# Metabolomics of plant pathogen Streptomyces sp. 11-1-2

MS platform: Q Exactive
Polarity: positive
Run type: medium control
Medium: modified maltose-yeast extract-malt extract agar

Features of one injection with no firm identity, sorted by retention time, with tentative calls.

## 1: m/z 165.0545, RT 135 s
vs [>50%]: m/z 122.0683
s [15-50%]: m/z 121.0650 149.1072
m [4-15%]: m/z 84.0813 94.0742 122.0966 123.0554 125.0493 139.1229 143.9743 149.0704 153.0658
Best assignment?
Tentative composition C9H9O3+. Much of the strong signal is not assigned to this ion.

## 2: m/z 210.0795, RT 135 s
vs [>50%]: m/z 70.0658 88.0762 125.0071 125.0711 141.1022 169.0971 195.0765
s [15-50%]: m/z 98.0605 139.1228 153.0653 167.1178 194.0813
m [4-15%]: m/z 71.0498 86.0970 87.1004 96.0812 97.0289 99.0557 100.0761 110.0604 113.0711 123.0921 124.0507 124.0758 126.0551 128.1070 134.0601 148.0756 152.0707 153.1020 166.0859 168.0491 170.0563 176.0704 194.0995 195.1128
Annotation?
Tentative composition C7H16NO4S+. This spectrum alone may not be enough to confirm it. Much of the strong signal is not assigned to this ion.

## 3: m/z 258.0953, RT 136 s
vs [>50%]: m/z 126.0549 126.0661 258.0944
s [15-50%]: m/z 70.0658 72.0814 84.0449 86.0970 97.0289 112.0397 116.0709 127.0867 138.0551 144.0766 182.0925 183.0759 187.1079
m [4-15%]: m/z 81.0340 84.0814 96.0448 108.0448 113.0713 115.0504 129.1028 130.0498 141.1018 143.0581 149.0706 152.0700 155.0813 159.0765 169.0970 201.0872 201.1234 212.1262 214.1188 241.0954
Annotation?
Fragments with one fitting formula: 155.0813 C7H11N2O2+, 130.0498 C5H8NO3+, 127.0867 C6H11N2O+, 126.0661 C5H8N3O+, 126.0549 C6H8NO2+, 116.0709 C5H10NO2+, 115.0504 C4H7N2O2+, 113.0713 C5H9N2O+, 108.0448 C6H6NO+, 96.0448 C5H6NO+, 86.0970 C5H12N+, 84.0449 C4H6NO+, 81.0340 C5H5O+. Possible markers: 86.0970 (leucine or isoleucine immonium), 84.0449 (glutamate or glutamine fragment). No formula scored well. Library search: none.

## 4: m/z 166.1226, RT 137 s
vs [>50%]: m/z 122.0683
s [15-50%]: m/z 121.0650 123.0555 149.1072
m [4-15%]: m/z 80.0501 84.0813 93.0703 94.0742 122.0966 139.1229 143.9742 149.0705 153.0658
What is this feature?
Tentative composition C10H16NO+. Much of the strong signal is not assigned to this ion.

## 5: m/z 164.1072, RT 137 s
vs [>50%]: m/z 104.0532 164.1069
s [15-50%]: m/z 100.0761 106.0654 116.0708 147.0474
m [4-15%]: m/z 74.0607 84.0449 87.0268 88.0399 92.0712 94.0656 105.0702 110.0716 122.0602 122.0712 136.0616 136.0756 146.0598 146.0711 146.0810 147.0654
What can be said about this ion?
Tentative composition C10H14NO+. This spectrum alone may not be enough to confirm it.

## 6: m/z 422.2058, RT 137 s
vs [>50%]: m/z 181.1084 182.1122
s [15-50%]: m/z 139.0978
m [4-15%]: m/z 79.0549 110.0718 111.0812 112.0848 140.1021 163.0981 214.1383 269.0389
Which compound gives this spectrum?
Fragments with one fitting formula: 139.0978 C6H11N4+, 110.0718 C5H8N3+. No formula scored well. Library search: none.

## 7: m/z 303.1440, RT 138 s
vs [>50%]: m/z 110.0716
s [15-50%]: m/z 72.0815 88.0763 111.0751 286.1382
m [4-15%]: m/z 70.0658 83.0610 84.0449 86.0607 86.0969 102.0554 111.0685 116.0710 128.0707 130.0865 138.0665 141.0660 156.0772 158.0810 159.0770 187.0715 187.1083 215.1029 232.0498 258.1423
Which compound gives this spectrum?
Fragments with one fitting formula: 159.0770 C6H11N2O3+, 158.0810 C7H12NO3+, 141.0660 C6H9N2O2+, 130.0865 C6H12NO2+, 116.0710 C5H10NO2+, 110.0716 C5H8N3+, 102.0554 C4H8NO2+, 88.0763 C4H10NO+, 86.0969 C5H12N+, 84.0449 C4H6NO+. Possible markers: 110.0716 (histidine immonium). No formula scored well. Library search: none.

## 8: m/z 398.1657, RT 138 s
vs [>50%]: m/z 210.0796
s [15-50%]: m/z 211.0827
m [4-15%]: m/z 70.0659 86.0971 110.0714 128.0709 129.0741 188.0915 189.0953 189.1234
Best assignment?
Fragments with one fitting formula: 128.0709 C6H10NO2+, 110.0714 C5H8N3+. No formula scored well. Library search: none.

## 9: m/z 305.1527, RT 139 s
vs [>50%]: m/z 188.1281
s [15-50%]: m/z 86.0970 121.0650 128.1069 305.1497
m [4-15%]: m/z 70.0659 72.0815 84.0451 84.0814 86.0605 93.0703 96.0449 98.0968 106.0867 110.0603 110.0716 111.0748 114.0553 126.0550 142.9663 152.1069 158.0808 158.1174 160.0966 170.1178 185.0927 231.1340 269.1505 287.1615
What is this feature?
Formula candidates: C13H25N2O4S+, score 0.51. Top candidate: [M+H]+ of C13H24N2O4S. Under C13H25N2O4S+: fragments: 269.1505 C13H21N2O4+, 231.1340 C10H19N2O4+, 188.1281 C9H18NO3+, 185.0927 C8H13N2O3+, 170.1178 C9H16NO2+, 160.0966 C7H14NO3+, 158.1174 C8H16NO2+, 158.0808 C7H12NO3+, 152.1069 C9H14NO+, 128.1069 C7H14NO+, 126.0550 C6H8NO2+, 121.0650 C8H9O+, 114.0553 C5H8NO2+, 110.0603 C6H8NO+, 106.0867 C4H12NO2+, 98.0968 C6H12N+, 96.0449 C5H6NO+, 93.0703 C7H9+, 86.0970 C5H12N+, 86.0605 C4H8NO+, 84.0814 C5H10N+, 84.0451 C4H6NO+, 72.0815 C4H10N+, 70.0659 C4H8N+. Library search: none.

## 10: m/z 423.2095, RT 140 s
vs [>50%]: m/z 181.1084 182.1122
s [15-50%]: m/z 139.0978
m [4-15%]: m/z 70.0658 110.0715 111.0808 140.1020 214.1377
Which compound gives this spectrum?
Fragments with one fitting formula: 139.0978 C6H11N4+, 111.0808 C7H11O+, 110.0715 C5H8N3+. No formula scored well. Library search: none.

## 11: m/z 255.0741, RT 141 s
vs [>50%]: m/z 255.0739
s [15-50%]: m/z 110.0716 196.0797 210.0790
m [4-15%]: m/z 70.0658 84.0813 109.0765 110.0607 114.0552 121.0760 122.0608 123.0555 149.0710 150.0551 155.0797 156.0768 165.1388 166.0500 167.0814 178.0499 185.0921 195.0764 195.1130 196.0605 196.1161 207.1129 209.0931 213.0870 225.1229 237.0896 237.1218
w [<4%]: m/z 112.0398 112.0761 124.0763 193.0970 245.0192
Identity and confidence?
Tentative composition C9H16KN2O4+. This ion alone may not settle the call.

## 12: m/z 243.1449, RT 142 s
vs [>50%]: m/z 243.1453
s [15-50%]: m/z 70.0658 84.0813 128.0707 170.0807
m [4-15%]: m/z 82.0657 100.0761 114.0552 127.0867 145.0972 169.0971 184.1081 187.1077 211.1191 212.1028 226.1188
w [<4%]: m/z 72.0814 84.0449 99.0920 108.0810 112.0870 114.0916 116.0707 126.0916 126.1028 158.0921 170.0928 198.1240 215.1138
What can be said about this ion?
Tentative composition C10H19N4O3+.
Assigned peaks: 70.0658 C4H8N+; 72.0814 C4H10N+; 82.0657 C5H8N+; 84.0449 C4H6NO+; 84.0813 C5H10N+; 99.0920 C5H11N2+; 100.0761 C5H10NO+; 108.0810 C7H10N+; 112.0870 C5H10N3+; 114.0552 C5H8NO2+; 114.0916 C6H12NO+; 116.0707 C5H10NO2+; 126.0916 C7H12NO+; 126.1028 C6H12N3+; 127.0867 C6H11N2O+; 128.0707 C6H10NO2+; 145.0972 C6H13N2O2+; 158.0921 C6H12N3O2+; 169.0971 C8H13N2O2+; 170.0807 C8H12NO3+; 170.0928 C7H12N3O2+; 184.1081 C8H14N3O2+; 187.1077 C8H15N2O3+; 198.1240 C9H16N3O2+; 211.1191 C9H15N4O2+; 212.1028 C9H14N3O3+; 215.1138 C8H15N4O3+; 226.1188 C10H16N3O3+; 243.1453 C10H19N4O3+ (precursor)

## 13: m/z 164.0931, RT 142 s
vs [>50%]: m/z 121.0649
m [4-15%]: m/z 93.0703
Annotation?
Fragments with one fitting formula: 121.0649 C8H9O+, 93.0703 C7H9+. No formula scored well. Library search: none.

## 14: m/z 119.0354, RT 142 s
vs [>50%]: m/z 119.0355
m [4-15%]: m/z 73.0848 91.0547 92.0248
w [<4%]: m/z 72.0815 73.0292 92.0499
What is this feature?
Tentative composition C5H3N4+. This ion alone may not settle the call.

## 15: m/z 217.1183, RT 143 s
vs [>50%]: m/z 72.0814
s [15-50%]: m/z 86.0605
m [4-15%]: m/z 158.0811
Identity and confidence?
Ion C9H17N2O4+, likely [M+H]+ of C9H16N2O4; structure open.
Assigned peaks: 72.0814 C4H10N+; 86.0605 C4H8NO+; 158.0811 C7H12NO3+
Possible structures for C9H16N2O4 [M+H]+ (probability): CC(=O)NCCCC(=O)NC(C)C(=O)O (in silico), p=0.16; other, p=0.84
